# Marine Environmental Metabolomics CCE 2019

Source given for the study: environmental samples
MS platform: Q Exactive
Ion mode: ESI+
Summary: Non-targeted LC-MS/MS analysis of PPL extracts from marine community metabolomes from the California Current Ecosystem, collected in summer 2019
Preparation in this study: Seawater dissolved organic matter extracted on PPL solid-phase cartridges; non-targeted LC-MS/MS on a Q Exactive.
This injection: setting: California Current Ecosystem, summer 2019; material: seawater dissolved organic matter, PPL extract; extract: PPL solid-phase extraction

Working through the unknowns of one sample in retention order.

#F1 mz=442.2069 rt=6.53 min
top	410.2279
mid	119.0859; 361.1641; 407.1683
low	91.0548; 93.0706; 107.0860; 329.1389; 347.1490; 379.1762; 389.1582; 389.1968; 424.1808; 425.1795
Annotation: Best ion formula, uncertain: C21H32NO9+. Some main peaks are unassigned, so the spectrum may be mixed.

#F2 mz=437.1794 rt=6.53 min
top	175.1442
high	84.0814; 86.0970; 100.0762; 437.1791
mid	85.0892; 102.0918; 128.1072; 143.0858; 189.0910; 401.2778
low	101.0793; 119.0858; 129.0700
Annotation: By mass alone: 143.0858 C11H11+, 129.0700 C10H9+, 128.1072 C7H14NO+, 119.0858 C9H11+, 102.0918 C5H12NO+, 100.0762 C5H10NO+, 86.0970 C5H12N+, 84.0814 C5H10N+.

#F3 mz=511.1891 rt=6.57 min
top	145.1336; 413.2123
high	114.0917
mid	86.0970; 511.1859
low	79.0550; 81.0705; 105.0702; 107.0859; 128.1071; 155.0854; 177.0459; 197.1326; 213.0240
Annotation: By mass alone: 145.1336 C7H17N2O+, 114.0917 C6H12NO+, 86.0970 C5H12N+.

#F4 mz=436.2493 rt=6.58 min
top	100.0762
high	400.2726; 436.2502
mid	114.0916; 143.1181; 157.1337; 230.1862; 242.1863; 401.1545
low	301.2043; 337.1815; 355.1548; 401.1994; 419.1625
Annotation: By mass alone: 157.1337 C8H17N2O+, 143.1181 C7H15N2O+, 114.0916 C6H12NO+, 100.0762 C5H10NO+.

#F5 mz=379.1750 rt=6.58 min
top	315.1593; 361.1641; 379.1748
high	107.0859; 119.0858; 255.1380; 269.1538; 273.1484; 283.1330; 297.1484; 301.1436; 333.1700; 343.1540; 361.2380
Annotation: Likely formula C20H26O7 ([M+H]+, ion C20H27O7+). Confidence 0.91.
Assigned peaks: 107.0859: C8H11+; 119.0858: C9H11+; 255.1380: C17H19O2+ loss of C3H8O5; 269.1538: C18H21O2+ loss of C2H6O5; 283.1330: C18H19O3+ loss of C2H8O4; 301.1436: C18H21O4+ loss of C2H6O3; 315.1593: C19H23O4+ loss of CH2O2 + H2O; 333.1700: C19H25O5+ loss of CH2O2; 379.1748: C20H27O7+ precursor

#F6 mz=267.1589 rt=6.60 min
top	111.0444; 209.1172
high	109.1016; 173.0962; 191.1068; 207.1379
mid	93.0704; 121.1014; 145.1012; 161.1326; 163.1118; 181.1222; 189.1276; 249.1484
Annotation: Likely formula C15H22O4 ([M+H]+, ion C15H23O4+). Confidence 0.80.
Assigned peaks: 93.0704: C7H9+ loss of C8H14O4; 109.1016: C8H13+ loss of C7H10O4; 111.0444: C6H7O2+ loss of C9H16O2; 161.1326: C12H17+ loss of C3H6O4; 163.1118: C11H15O+ loss of C4H8O3; 173.0962: C12H13O+ loss of C3H10O3; 181.1222: C11H17O2+ loss of C4H6O2; 189.1276: C13H17O+ loss of C2H6O3; 191.1068: C12H15O2+ loss of C3H8O2; 207.1379: C13H19O2+ loss of C2H4O2; 209.1172: C12H17O3+ loss of C3H6O; 249.1484: C15H21O3+ loss of H2O

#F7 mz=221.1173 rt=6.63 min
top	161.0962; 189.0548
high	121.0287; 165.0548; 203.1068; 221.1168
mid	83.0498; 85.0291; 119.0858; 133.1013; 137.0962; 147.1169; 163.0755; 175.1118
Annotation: Likely formula C13H16O3 ([M+H]+, ion C13H17O3+). Confidence 0.84.
Assigned peaks: 83.0498: C5H7O+ loss of C8H10O2; 85.0291: C4H5O2+ loss of C9H12O; 119.0858: C9H11+ loss of C4H6O3; 121.0287: C7H5O2+ loss of C6H12O; 137.0962: C9H13O+ loss of C4H4O2; 147.1169: C11H15+ loss of C2H2O3; 161.0962: C11H13O+ loss of C2H4O2; 163.0755: C10H11O2+ loss of C3H6O; 165.0548: C9H9O3+ loss of C4H8; 175.1118: C12H15O+ loss of CH2O2; 203.1068: C13H15O2+ loss of H2O; 221.1168: C13H17O3+ precursor

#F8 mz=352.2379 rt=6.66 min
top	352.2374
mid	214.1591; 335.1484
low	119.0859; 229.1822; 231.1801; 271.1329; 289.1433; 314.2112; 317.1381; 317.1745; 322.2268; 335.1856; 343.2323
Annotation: By mass alone: 119.0859 C9H11+.

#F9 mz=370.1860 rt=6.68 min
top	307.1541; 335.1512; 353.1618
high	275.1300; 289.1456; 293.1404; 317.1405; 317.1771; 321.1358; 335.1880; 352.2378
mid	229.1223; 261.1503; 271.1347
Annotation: Likely formula C18H24O7 ([M+NH4]+, ion C18H28NO7+).

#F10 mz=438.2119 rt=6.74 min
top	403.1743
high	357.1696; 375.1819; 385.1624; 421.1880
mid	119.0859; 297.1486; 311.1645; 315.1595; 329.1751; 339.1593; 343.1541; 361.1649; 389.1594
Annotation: Likely formula C22H28O8 ([M+NH4]+, ion C22H32NO8+). Confidence 0.97.
Assigned peaks: 119.0859: C9H11+; 297.1486: C19H21O3+ loss of C3H11NO5; 311.1645: C20H23O3+ loss of C2H9NO5; 315.1595: C19H23O4+ loss of C3H9NO4; 329.1751: C20H25O4+ loss of C2H7NO4; 339.1593: C21H23O4+ loss of CH9NO4; 361.1649: C20H25O6+ loss of C2H7NO2; 375.1819: C21H27O6+ loss of CH5NO2; 421.1880: C22H29O8+ loss of NH3

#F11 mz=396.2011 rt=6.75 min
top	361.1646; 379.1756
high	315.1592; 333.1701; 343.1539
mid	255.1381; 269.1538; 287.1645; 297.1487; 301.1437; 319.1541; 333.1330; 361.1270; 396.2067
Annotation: Likely formula C20H26O7 ([M+NH4]+, ion C20H30NO7+). Confidence 0.97.
Assigned peaks: 255.1381: C17H19O2+ loss of C3H11NO5; 269.1538: C18H21O2+ loss of C2H9NO5; 287.1645: C18H23O3+ loss of C2H7NO4; 297.1487: C19H21O3+ loss of CH9NO4; 301.1437: C18H21O4+ loss of C2H9NO3; 315.1592: C19H23O4+ loss of CH7NO3; 319.1541: C18H23O5+ loss of C2H7NO2; 333.1701: C19H25O5+ loss of CH5NO2; 379.1756: C20H27O7+ loss of NH3; 396.2067: C20H30NO7+ precursor

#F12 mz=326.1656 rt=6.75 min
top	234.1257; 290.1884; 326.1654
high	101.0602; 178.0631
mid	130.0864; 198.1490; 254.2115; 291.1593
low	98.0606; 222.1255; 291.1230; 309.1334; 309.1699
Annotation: By mass alone: 101.0602 C5H9O2+, 98.0606 C5H8NO+.

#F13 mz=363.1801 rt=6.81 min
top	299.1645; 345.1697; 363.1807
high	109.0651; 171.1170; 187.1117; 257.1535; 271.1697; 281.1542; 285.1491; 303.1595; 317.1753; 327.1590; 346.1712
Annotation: Likely formula C20H26O6 ([M+H]+, ion C20H27O6+). Confidence 0.93.
Assigned peaks: 109.0651: C7H9O+; 171.1170: C13H15+ loss of C7H12O6; 187.1117: C13H15O+ loss of C7H12O5; 257.1535: C17H21O2+ loss of C3H6O4; 271.1697: C18H23O2+ loss of C2H4O4; 281.1542: C19H21O2+ loss of CH6O4; 285.1491: C18H21O3+ loss of C2H6O3; 299.1645: C19H23O3+ loss of CH2O2 + H2O; 303.1595: C18H23O4+ loss of C2H4O2; 317.1753: C19H25O4+ loss of CH2O2; 363.1807: C20H27O6+ precursor

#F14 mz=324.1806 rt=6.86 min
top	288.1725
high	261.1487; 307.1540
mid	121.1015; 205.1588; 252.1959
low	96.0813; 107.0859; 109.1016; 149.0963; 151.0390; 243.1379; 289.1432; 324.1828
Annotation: Likely formula C17H22O5 ([M+NH4]+, ion C17H26NO5+).

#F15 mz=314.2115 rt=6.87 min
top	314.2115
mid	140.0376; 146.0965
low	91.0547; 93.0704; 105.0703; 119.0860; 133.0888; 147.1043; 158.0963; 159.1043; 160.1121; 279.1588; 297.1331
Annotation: Best ion formula, uncertain: C20H28NO2+. Confidence 0.78.
Chance of each structure for C20H27NO2 [M+H]+: O=C1OC(CCN2CCCc3ccccc32)CC12CCCCC2 0.12; other 0.88
Assigned peaks: 91.0547: C7H7+; 93.0704: C7H9+; 105.0703: C8H9+; 119.0860: C9H11+ loss of C11H17NO2; 146.0965: C10H12N+ loss of C10H16O2; 147.1043: C10H13N+•; 158.0963: C11H12N+ loss of C9H16O2; 160.1121: C11H14N+ loss of C9H14O2; 314.2115: C20H28NO2+ precursor

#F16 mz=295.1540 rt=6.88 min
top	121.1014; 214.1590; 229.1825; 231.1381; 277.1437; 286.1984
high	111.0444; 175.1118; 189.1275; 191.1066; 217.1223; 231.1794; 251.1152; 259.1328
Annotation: Likely formula C16H22O5 ([M+H]+, ion C16H23O5+). Confidence 0.94.
Assigned peaks: 111.0444: C6H7O2+ loss of C10H16O3; 175.1118: C12H15O+ loss of C4H8O4; 189.1275: C13H17O+ loss of C3H6O4; 191.1066: C12H15O2+ loss of C4H8O3; 217.1223: C14H17O2+ loss of C2H6O3; 231.1381: C15H19O2+ loss of CH2O2 + H2O; 259.1328: C16H19O3+ loss of 2 H2O; 277.1437: C16H21O4+ loss of H2O

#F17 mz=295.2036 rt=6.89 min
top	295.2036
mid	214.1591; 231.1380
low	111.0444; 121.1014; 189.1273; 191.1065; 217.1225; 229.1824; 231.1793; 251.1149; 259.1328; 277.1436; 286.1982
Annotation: By mass alone: 111.0444 C6H7O2+.

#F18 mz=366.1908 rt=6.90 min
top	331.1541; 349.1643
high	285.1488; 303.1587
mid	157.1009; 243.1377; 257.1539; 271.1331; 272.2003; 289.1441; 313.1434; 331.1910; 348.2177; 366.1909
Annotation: Likely formula C19H24O6 ([M+NH4]+, ion C19H28NO6+).

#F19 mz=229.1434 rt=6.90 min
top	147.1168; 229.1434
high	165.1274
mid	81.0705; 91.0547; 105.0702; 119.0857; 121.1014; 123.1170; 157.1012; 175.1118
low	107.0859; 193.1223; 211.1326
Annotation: Probably FA 12:2;O2, C12H20O4, as [M+H]+. Confidence 0.77.
Assigned peaks: 81.0705: C6H9+ loss of C6H12O4; 91.0547: C7H7+ loss of C5H14O4; 105.0702: C8H9+ loss of C4H12O4; 107.0859: C8H11+ loss of C4H10O4; 119.0857: C9H11+ loss of C3H10O4; 123.1170: C9H15+ loss of C3H6O4; 147.1168: C11H15+ loss of CH6O4; 157.1012: C12H13+ loss of H8O4; 165.1274: C11H17O+ loss of CH2O2 + H2O; 175.1118: C12H15O+ loss of 3 H2O; 193.1223: C12H17O2+ loss of 2 H2O; 211.1326: C12H19O3+ loss of H2O; 229.1434: C12H21O4+ precursor

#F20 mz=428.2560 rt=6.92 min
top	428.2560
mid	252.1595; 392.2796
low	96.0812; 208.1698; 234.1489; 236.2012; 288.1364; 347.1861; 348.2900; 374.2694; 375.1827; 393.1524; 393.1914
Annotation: Neutral losses: HCl to 392.2796, HPO3 to 348.2900. By mass alone: 96.0812 C6H10N+.

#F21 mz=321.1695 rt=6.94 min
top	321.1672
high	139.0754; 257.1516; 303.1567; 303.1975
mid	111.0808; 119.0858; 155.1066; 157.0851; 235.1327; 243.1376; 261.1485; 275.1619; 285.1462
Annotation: Neutral losses: C2H4O2 to 261.1485. By mass alone: 119.0858 C9H11+, 111.0808 C7H11O+.

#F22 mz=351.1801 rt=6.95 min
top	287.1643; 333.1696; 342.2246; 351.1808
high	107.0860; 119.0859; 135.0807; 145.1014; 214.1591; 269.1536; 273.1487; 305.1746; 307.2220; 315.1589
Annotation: Likely formula C19H26O6 ([M+H]+, ion C19H27O6+). Confidence 0.83.
Assigned peaks: 107.0860: C8H11+; 119.0859: C9H11+; 135.0807: C9H11O+; 269.1536: C18H21O2+ loss of CH6O4; 273.1487: C17H21O3+ loss of C2H6O3; 287.1643: C18H23O3+ loss of CH2O2 + H2O; 351.1808: C19H27O6+ precursor

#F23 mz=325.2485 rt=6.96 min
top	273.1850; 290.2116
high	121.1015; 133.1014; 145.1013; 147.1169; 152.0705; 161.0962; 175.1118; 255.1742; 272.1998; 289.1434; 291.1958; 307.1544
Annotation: Best ion formula, uncertain: C18H33N2O3+. The call may need more than this one scan. Confidence 0.65.
Assigned peaks: 147.1169: C11H15+ loss of C7H18N2O3; 152.0705: C8H10NO2+ loss of C10H23NO; 161.0962: C11H13O+ loss of C7H20N2O2; 175.1118: C12H15O+ loss of C6H18N2O2; 290.2116: C18H28NO2+ loss of H2O + NH3

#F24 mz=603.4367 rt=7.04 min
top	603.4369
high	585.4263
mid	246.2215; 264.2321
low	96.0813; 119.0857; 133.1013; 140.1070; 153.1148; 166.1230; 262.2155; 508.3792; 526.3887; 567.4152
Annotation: Composition C35H59N2O6+; not identified further. Confidence 0.98.
Assigned peaks: 96.0813: C6H10N+; 140.1070: C8H14NO+; 246.2215: C17H28N+; 264.2321: C17H30NO+; 508.3792: C33H50NO3+ loss of C2H9NO3; 603.4369: C35H59N2O6+ precursor

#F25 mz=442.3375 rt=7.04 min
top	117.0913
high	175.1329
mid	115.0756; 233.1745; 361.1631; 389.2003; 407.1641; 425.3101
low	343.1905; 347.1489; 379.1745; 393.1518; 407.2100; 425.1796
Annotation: Likely PPG (7), CC(O)COC(C)COC(C)COC(C)COC(C)COC(C)COC(C)CO or a close isomer (C21H44O8, [M+NH4]+). Class: Organooxygen compounds. This scan alone may not settle the call. Confidence 0.73.
Chance of each structure for C21H44O8 [M+NH4]+: PPG (7), CC(O)COC(C)COC(C)COC(C)COC(C)COC(C)COC(C)CO 0.15; other 0.85
Assigned peaks: 115.0756: C6H11O2+; 117.0913: C6H13O2+; 175.1329: C9H19O3+; 233.1745: C12H25O4+

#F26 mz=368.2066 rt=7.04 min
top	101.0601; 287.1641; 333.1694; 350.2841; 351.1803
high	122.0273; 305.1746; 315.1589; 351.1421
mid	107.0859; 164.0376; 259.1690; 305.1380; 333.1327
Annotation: Composition C19H30NO6+; not identified further.

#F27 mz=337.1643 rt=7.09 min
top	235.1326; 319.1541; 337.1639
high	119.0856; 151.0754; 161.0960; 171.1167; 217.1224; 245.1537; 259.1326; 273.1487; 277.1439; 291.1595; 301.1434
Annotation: Composition C18H25O6+; not identified further. Confidence 1.00.
Assigned peaks: 119.0856: C9H11+; 151.0754: C9H11O2+ loss of C9H14O4; 161.0960: C11H13O+ loss of C7H12O5; 171.1167: C13H15+ loss of C5H10O6; 217.1224: C14H17O2+ loss of C4H8O4; 245.1537: C16H21O2+ loss of C2H4O4; 273.1487: C17H21O3+ loss of CH2O2 + H2O; 277.1439: C16H21O4+ loss of C2H4O2; 291.1595: C17H23O4+ loss of CH2O2; 319.1541: C18H23O5+ loss of H2O; 337.1639: C18H25O6+ precursor

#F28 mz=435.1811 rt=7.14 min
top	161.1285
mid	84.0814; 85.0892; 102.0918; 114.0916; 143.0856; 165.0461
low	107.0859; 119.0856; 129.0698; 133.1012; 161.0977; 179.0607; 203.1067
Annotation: By mass alone: 161.1285 C7H17N2O2+, 143.0856 C11H11+, 119.0856 C9H11+, 114.0916 C6H12NO+, 107.0859 C8H11+, 102.0918 C5H12NO+, 84.0814 C5H10N+.

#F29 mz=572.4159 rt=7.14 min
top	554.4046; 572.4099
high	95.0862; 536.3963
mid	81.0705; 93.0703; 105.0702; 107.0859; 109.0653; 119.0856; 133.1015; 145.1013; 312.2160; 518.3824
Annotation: Neutral losses: 2 H2O to 536.3963. By mass alone: 119.0856 C9H11+, 109.0653 C7H9O+, 107.0859 C8H11+, 105.0702 C8H9+, 95.0862 C7H11+, 93.0703 C7H9+, 81.0705 C6H9+.
